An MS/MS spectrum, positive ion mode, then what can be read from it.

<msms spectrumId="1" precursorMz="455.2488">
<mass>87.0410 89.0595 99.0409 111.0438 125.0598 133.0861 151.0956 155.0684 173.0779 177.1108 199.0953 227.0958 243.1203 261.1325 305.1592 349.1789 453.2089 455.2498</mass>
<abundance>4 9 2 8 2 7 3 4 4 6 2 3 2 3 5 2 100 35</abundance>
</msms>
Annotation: Tentative composition C20H39O11+. A better scan would help confirm this. Some main peaks are unassigned, so the spectrum may be mixed. Elutes at 168 s.

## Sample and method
Source: Homo sapiens
Mass spectrometer: maXis impact HD
Preparation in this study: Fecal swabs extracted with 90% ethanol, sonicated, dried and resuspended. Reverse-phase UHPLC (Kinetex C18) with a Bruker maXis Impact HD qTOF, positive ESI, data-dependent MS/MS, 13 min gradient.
Material: stool (fecal swab)
Method: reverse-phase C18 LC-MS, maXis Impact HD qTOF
Extract: 90% ethanol-water
Title: American Gut Phase 1 - Metabolomics
